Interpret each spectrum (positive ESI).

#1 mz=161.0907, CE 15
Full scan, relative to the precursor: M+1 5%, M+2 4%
strong (>30%): 115.049 [C4H7N2O2+ loss of C2H6O] 133.059 [C4H9N2O3+ loss of C2H4]
medium (5-30%): 105.027 [C2H5N2O3+ loss of C4H8] 118.034 119.038 119.078 120.070 135.163 149.000
weak (<5%): 105.023 118.038
Which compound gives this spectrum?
Best ion formula, uncertain: C6H13N2O3+. A better scan would help confirm this. Elutes at 702 s.

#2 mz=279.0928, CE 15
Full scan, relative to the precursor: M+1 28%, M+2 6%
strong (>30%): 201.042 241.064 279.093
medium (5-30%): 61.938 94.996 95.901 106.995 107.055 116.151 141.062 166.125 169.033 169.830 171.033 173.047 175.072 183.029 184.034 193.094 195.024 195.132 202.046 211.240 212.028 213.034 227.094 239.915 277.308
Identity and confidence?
Best ion formula, uncertain: C18H16OP+. Some main peaks are unassigned, so the spectrum may be mixed. Elutes at 707 s.

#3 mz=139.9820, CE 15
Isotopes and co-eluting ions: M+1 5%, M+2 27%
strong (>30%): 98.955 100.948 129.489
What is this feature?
Likely inorganic or metal-containing ion. A better scan would help confirm this. Elutes at 710 s.

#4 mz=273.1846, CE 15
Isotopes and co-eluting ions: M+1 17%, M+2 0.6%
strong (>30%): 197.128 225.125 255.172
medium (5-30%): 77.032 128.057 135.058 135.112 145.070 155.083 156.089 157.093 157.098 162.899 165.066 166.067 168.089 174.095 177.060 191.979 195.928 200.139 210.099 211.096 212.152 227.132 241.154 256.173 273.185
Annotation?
[M+H]+ of C18H24O2; probably Galaxolidone, CC1COC(=O)c2cc3c(cc21)C(C)(C)C(C)C3(C)C or a near isomer. Some main peaks are unassigned, so the spectrum may be mixed. Elutes at 734 s.

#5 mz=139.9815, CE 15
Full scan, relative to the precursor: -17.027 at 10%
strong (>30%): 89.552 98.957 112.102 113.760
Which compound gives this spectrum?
Likely inorganic or metal-containing ion. A better scan would help confirm this. Elutes at 738 s.

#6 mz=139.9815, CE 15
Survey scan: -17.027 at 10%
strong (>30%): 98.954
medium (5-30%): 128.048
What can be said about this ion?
Likely inorganic or metal-containing ion. A better scan would help confirm this. Elutes at 738 s.

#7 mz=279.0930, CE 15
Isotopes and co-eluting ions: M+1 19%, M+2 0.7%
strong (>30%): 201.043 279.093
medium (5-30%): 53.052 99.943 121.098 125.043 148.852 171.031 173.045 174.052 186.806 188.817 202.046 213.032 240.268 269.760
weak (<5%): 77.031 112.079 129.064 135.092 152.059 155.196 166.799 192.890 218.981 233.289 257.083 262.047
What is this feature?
The ion is C18H16OP+. Some main peaks are unassigned, so the spectrum may be mixed. Elutes at 739 s.

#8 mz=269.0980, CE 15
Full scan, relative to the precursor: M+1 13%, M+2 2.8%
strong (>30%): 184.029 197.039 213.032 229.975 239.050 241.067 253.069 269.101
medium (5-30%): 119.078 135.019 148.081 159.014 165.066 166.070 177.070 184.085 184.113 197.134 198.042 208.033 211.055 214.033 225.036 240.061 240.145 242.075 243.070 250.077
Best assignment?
Best ion formula, uncertain: C17H17OS+. Some main peaks are unassigned, so the spectrum may be mixed. Elutes at 753 s.

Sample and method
Mass spectrometer: Waters SYNAPT G2-S
